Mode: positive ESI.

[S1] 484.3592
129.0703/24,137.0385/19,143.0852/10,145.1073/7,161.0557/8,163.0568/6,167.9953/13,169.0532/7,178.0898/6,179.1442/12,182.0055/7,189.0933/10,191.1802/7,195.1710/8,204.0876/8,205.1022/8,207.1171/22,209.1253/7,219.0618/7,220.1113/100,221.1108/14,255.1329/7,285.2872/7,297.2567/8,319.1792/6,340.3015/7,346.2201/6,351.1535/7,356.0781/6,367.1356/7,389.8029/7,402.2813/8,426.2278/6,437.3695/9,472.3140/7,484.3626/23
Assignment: By mass alone: 145.1073 C5H13N4O+, 143.0852 C11H11+, 129.0703 C10H9+. RT 9.2 min.

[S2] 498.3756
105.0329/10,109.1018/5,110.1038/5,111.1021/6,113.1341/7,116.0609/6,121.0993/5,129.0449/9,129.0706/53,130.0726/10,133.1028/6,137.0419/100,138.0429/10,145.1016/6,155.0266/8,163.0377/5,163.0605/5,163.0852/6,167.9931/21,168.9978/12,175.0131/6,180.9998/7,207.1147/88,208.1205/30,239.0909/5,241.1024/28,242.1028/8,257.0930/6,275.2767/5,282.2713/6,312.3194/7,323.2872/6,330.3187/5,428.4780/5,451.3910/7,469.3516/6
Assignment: By mass alone: 145.1016 C11H13+, 129.0706 C10H9+, 109.1018 C8H13+. RT 9.3 min.

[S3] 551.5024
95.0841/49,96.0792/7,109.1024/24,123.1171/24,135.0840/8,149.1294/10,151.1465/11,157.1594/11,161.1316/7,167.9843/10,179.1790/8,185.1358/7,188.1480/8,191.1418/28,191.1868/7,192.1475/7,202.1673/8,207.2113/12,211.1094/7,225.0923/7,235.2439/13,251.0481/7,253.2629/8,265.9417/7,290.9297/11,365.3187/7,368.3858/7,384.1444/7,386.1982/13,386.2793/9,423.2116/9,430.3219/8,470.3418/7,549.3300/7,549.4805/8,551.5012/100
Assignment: Best ion formula, uncertain: C35H67O4+. RT 9.3 min.

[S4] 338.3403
99.1089/2,100.0758/4,145.0709/4,157.1019/5,158.1437/3,213.1298/4,223.2024/3,223.2190/3,224.1252/6,225.1333/3,236.1950/4,251.2340/3,256.2628/100 "C16H34NO+",257.2625/16,257.3107/3,258.8411/2,292.2057/2,308.1432/2,336.2567/3,336.3312/9,338.3396/14 "C22H44NO+ precursor"
Assignment: Likely formula C22H43NO ([M+H]+, ion C22H44NO+). A better scan would help confirm this. (p = 0.86). RT 9.4 min.
Chance of each structure for C22H43NO [M+H]+: 0.31 N-cyclohexylhexadecanamide, CCCCCCCCCCCCCCCC(=O)NC1CCCCC1; 0.69 not listed

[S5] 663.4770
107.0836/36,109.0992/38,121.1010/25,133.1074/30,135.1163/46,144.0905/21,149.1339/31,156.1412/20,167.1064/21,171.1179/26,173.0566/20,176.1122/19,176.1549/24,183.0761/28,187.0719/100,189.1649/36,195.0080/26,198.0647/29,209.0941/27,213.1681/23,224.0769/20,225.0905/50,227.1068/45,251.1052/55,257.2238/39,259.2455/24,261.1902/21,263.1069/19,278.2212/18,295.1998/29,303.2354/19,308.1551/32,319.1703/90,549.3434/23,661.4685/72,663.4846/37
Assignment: By mass alone: 171.1179 C13H15+, 121.1010 C9H13+. RT 9.4 min.

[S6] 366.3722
99.0827/1,102.0892/6,110.0951/2,114.0941/3,130.1568/6,135.1146/2,142.1245/2,151.0676/2,166.1579/3,166.9840/4,167.9924/4,175.0782/1,199.9762/2,200.1961/2,230.1063/1,238.2439/1,248.2566/2,256.2578/2,257.2592/1,264.2697/2,281.2506/1,282.2757/2,283.2813/4,284.2939/100 "C18H38NO+",285.2962/16,286.2980/5,286.3326/2,287.2122/2,309.1548/2,312.3266/7 "C20H42NO+",313.3265/2,319.1684/2,340.3551/2,364.2986/2,364.3709/2,366.3722/29 "C24H48NO+ precursor"
Assignment: Best ion formula, uncertain: C24H48NO+. A better scan would help confirm this. (p = 0.74). RT 9.5 min.

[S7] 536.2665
95.0854/5 "C7H11+",97.0700/3,102.0428/2,111.1205/3,113.0492/3,115.0548/3,145.1019/3,150.0074/2,155.0861/3,157.1017/3,171.1177/4 "C13H15+",173.1364/3,183.0857/3,195.1508/2,221.1359/3,225.1308/7 "C13H21OS+",226.1291/5 "C8H20NO6+",239.1450/4,240.1435/4,243.2093/6 "C18H27+",245.2286/3,261.2194/4,267.2146/4,289.7846/3,295.2084/100 "C18H31OS+",296.2115/25,297.2028/6,313.2207/11 "C18H33O2S+",314.2240/2,318.7903/2,336.7989/2,363.7904/3,369.2777/9 "C25H37O2+",370.2798/3,408.7927/3,410.7932/2
Assignment: Best ion formula, uncertain: C28H42NO7S+. A better scan would help confirm this. (p = 0.80). RT 9.5 min.

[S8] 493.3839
97.0474/6,97.1017/6 "C7H13+",159.1195/4,167.9907/7,168.9972/5,176.1231/4,187.1446/4,206.2375/3,210.1824/4,231.1171/4,232.2115/5,243.1754/3,247.0274/6,251.1658/3,265.1949/5,269.1347/42,269.1852/3,284.2921/3,293.1946/4,294.2538/4,318.7845/6,323.1541/4,349.1489/3,360.3374/4,377.7842/4,381.2614/100 "C20H38NaO5+",382.2614/5,383.2660/8,384.2523/4,394.4273/4,395.4069/4,408.3603/9,411.2461/3,490.4359/3,491.4430/7,493.3883/86 "C28H54NaO5+ precursor"
Assignment: Likely formula C28H54O5 ([M+Na]+, ion C28H54NaO5+). A better scan would help confirm this. (p = 0.72). RT 9.5 min.
Chance of each structure for C28H54O5 [M+Na]+: 0.15 2-ethylhexyl 6-[6-(2-ethylhexoxy)-6-oxohexoxy]hexanoate, CCCCC(CC)COC(=O)CCCCCOCCCCCC(=O)OCC(CC)CCCC; 0.85 not listed

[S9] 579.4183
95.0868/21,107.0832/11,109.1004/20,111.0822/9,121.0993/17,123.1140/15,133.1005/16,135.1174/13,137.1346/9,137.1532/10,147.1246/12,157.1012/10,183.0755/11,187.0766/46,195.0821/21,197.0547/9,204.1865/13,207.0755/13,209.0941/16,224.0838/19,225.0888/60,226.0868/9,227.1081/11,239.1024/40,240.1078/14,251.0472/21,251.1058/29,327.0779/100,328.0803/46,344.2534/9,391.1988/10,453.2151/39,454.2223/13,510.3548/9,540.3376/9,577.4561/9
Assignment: By mass alone: 157.1012 C12H13+, 147.1246 C5H15N4O+, 135.1174 C10H15+, 95.0868 C7H11+. RT 9.6 min.

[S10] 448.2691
107.0867/2,108.0712/1,120.0823/1,121.0940/2,123.1147/3,124.0201/1,135.0151/2,135.1148/2,137.1319/1,138.1058/2,151.1192/2,166.9905/2,167.9928/100 "C7H6NS2+",168.9967/7,169.9864/11 "C7H6OS2+•",189.0725/1,192.0044/2,203.1790/1,205.1935/2,225.1236/1,255.1704/1,301.2822/1,309.3043/2,357.3413/1,360.3571/2,368.1954/1,372.3529/1,399.3941/4,430.2097/1,445.2542/1,445.3999/2,445.4358/1,445.4669/1,448.2699/19 "C26H42NOS2+ precursor"
Assignment: Best ion formula, uncertain: C26H42NOS2+. (p = 0.61). RT 9.7 min.

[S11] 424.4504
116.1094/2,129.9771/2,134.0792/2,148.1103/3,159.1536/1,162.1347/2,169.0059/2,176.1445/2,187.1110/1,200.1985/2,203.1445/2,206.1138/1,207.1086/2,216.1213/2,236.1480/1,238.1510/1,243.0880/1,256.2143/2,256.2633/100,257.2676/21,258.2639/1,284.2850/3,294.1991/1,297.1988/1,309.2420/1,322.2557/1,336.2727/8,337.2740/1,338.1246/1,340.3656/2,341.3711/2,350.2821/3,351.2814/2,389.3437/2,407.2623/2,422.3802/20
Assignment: Ranked ion formulas (unconfirmed): C28H58NO+ 0.18. RT 9.7 min.

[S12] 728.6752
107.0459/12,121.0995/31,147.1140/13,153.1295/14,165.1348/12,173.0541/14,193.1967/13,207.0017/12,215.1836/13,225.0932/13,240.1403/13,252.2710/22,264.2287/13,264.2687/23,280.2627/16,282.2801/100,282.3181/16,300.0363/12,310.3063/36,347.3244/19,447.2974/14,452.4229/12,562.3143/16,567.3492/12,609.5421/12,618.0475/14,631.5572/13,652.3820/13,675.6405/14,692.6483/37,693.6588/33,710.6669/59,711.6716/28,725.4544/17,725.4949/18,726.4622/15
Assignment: Tentatively the lipid Cer 44:0;O5 (C44H89NO6, [M+H]+). RT 9.7 min.

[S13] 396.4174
95.0790/2,102.0913/4 "C5H12NO+",109.0640/2,109.1018/3 "C8H13+",139.0061/3,154.1564/4,156.1388/2,158.1914/8 "C10H24N+",159.1941/2,166.1487/2,166.9844/2,186.9614/3,202.9982/2,226.2086/2,248.0501/2,251.2350/2,255.1052/2,256.2311/3,256.2646/16 "C16H34NO+",257.2699/3,263.1391/2,268.3223/2,272.9321/2,311.1242/2,311.3395/2,313.3259/3,326.3408/59 "C21H44NO+",327.3488/8,328.3474/2,336.2204/2,340.3676/3,393.7461/2,394.2509/2,394.3369/3,394.3996/9,396.4173/100 "C26H54NO+ precursor"
Assignment: [M+H]+ of C26H53NO; probably amylamine-C21:0, CCCCCCCCCCCCCCCCCCCCC(=O)NCCCCC or a near isomer. Class: Fatty Acyls. (p = 0.74). RT 9.7 min.

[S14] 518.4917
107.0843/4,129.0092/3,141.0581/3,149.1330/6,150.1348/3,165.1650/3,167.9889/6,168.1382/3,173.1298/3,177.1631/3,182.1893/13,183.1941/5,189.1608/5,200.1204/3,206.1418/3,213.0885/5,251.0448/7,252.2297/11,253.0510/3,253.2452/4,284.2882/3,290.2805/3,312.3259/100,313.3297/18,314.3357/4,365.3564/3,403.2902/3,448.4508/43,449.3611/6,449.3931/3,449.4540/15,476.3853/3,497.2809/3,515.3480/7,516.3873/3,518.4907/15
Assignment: Ranked ion formulas (unconfirmed): C34H64NO2+ 0.69. If C34H64NO2+: fragment formulas: 448.4508 C30H58NO+, 312.3259 C20H42NO+, 182.1893 C12H24N+, 149.1330 C11H17+. RT 9.7 min.

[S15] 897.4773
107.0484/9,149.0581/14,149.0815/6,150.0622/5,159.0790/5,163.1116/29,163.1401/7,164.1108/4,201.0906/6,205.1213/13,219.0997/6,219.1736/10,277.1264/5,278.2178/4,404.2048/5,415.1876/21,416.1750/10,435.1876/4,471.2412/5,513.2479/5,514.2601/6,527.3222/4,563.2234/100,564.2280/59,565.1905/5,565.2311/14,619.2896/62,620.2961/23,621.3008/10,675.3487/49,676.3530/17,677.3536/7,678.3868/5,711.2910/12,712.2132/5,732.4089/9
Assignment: Best ion formula, uncertain: C53H69O12+. RT 9.8 min.

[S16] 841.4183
107.0497/70 "C7H7O+",149.0515/11,150.0591/9,159.0688/10,163.1095/35,171.0767/12,176.9824/14,205.1219/32 "C13H17O2+",219.1556/9,227.1292/10 "C12H19O4+",269.0850/12 "C9H17O9+",293.1013/17 "C15H17O6+",331.1287/10,385.2324/10,391.1979/10 "C18H31O9+",415.1707/45 "C30H23O2+",429.2916/12,453.2205/11 "C34H29O+",457.1819/10 "C32H25O3+",471.2463/12 "C20H39O12+",510.2878/9,563.2242/100 "C32H35O9+",564.1888/12,564.2411/38,564.4054/9,619.2827/44,620.2982/13 "C36H44O9+•",675.3358/9,675.4352/10,676.2599/10,711.2643/11,712.2834/18 "C41H44O11+•",768.3451/10,769.3779/9 "C49H53O8+",837.0778/11,839.0467/10
Assignment: [M+H]+ of C49H60O12; best candidate, uncertain: CC(C)(C)c1cc(CCC(=O)OCC(COC(=O)CCc2ccc(O)cc2)(COC(=O)CCc2ccc(O)cc2)COC(=O)CCc2ccc(O)cc2)cc(C(C)(C)C)c1O. A better scan would help confirm this. (p = 0.58). RT 9.8 min.
Chance of each structure for C49H60O12 [M+H]+: 0.58 CC(C)(C)c1cc(CCC(=O)OCC(COC(=O)CCc2ccc(O)cc2)(COC(=O)CCc2ccc(O)cc2)COC(=O)CCc2ccc(O)cc2)cc(C(C)(C)C)c1O; 0.42 not listed

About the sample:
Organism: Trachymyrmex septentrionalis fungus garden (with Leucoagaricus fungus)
Acquired on: maXis
This injection: latitude and longitude as deposited: 34.92 N, 79.35 W; method: UPLC C18 reversed phase, maXis Q-TOF, ESI positive; setting: North Carolina (colony collection site); material: fungus garden; health: healthy; extract: dichloromethane-methanol 2:1
Dataset: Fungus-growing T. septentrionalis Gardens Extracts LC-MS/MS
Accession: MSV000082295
